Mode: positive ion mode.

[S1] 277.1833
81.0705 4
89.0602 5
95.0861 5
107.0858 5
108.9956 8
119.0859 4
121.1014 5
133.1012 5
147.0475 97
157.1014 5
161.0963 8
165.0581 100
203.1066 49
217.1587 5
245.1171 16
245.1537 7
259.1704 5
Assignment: No annotation. Retention 10.1 min.

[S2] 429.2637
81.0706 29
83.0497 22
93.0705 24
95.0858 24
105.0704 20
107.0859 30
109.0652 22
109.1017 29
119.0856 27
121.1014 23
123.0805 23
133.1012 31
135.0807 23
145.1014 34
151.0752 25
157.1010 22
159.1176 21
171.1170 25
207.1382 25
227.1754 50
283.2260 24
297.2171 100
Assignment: Ion C26H37O5+, likely [M+H]+ of C26H36O5; structure open. Retention 10.1 min.
Assigned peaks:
- 207.1382: C13H19O2+
- 171.1170: C13H15+
- 159.1176: C12H15+
- 157.1010: C12H13+
- 151.0752: C9H11O2+
- 135.0807: C9H11O+
- 133.1012: C10H13+
- 123.0805: C8H11O+
- 121.1014: C9H13+
- 119.0856: C9H11+
- 109.1017: C8H13+
- 109.0652: C7H9O+
- 107.0859: C8H11+
- 105.0704: C8H9+
- 95.0858: C7H11+
- 93.0705: C7H9+
- 83.0497: C5H7O+
- 81.0706: C6H9+

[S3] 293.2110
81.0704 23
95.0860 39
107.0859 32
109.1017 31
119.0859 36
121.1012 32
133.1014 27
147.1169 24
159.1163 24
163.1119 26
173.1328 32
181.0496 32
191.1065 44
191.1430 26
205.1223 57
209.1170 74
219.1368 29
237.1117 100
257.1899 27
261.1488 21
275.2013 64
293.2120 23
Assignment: Ion formula C18H29O3+; adduct and structure open. Retention 10.2 min.
Assigned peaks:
- 293.2120: precursor
- 275.2013: C18H27O2+ (H2O lost)
- 257.1899: C18H25O+ (2 H2O lost)
- 209.1170: C12H17O3+ (C6H12 lost)
- 205.1223: C13H17O2+ (C5H12O lost)
- 191.1430: C13H19O+
- 191.1065: C12H15O2+
- 173.1328: C13H17+
- 163.1119: C11H15O+
- 147.1169: C11H15+
- 133.1014: C10H13+
- 121.1012: C9H13+
- 119.0859: C9H11+
- 109.1017: C8H13+
- 107.0859: C8H11+
- 95.0860: C7H11+
- 81.0704: C6H9+

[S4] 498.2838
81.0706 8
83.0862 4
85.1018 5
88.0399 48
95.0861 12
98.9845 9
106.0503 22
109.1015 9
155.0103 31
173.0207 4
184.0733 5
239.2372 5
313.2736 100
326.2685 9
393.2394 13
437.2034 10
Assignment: Tentatively the lipid LPS 16:0 (C22H44NO9P, [M+H]+). Retention 10.2 min.
Assigned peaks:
- 313.2736: C19H37O3+
- 239.2372: C16H31O+
- 184.0733: C5H15NO4P+
- 173.0207: C3H10O6P+
- 155.0103: C3H8O5P+
- 109.1015: C8H13+
- 106.0503: C3H8NO3+
- 98.9845: H4O4P+
- 95.0861: C7H11+
- 88.0399: C3H6NO2+
- 85.1018: C6H13+
- 83.0862: C6H11+
- 81.0706: C6H9+

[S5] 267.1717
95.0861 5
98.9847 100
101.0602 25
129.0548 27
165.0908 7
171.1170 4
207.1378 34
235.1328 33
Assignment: Ion C12H28O4P+, likely [M+H]+ of C12H27O4P; structure open. Retention 10.2 min.

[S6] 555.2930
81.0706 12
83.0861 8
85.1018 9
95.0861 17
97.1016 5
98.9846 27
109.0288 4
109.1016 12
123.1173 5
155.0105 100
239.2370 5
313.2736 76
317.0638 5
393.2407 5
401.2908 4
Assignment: Likely the lipid LPI 16:0 (C25H49O12P, [M+H-H2O]+). Retention 10.2 min.
Assigned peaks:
- 401.2908: C22H41O6+
- 393.2407: C19H38O6P+
- 317.0638: C9H18O10P+
- 313.2736: C19H37O3+
- 239.2370: C16H31O+
- 155.0105: C3H8O5P+
- 123.1173: C9H15+
- 109.1016: C8H13+
- 109.0288: C6H5O2+
- 98.9846: H4O4P+
- 97.1016: C7H13+
- 95.0861: C7H11+
- 85.1018: C6H13+
- 83.0861: C6H11+
- 81.0706: C6H9+

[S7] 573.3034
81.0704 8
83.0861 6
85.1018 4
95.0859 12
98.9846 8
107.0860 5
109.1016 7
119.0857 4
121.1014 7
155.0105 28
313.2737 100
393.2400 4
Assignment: Tentatively the lipid LPI 16:0 (C25H49O12P, [M+H]+). This scan alone may not settle the call. Retention 10.2 min.
Assigned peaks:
- 393.2400: C19H38O6P+
- 313.2737: C19H37O3+
- 155.0105: C3H8O5P+
- 121.1014: C9H13+
- 119.0857: C9H11+
- 109.1016: C8H13+
- 107.0860: C8H11+
- 98.9846: H4O4P+
- 95.0859: C7H11+
- 85.1018: C6H13+
- 83.0861: C6H11+
- 81.0704: C6H9+

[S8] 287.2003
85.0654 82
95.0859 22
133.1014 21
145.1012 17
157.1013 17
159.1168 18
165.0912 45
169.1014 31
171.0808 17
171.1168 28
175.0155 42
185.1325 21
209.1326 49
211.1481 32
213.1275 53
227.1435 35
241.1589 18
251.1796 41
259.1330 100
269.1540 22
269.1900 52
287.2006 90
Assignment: Ion formula C19H27O2+; adduct and structure open. Retention 10.2 min.
Assigned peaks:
- 287.2006: precursor
- 269.1900: C19H25O+ (H2O lost)
- 251.1796: C19H23+ (2 H2O lost)
- 241.1589: C17H21O+ (C2H6O lost)
- 227.1435: C16H19O+ (C3H8O lost)
- 213.1275: C15H17O+ (C4H10O lost)
- 211.1481: C16H19+ (C3H8O2 lost)
- 209.1326: C16H17+ (C3H10O2 lost)
- 185.1325: C14H17+
- 171.1168: C13H15+
- 171.0808: C12H11O+
- 169.1014: C13H13+
- 165.0912: C10H13O2+
- 159.1168: C12H15+
- 157.1013: C12H13+
- 133.1014: C10H13+
- 95.0859: C7H11+
- 85.0654: C5H9O+

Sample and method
Source given for the study: environmental samples
Acquired on: Q Exactive
Preparation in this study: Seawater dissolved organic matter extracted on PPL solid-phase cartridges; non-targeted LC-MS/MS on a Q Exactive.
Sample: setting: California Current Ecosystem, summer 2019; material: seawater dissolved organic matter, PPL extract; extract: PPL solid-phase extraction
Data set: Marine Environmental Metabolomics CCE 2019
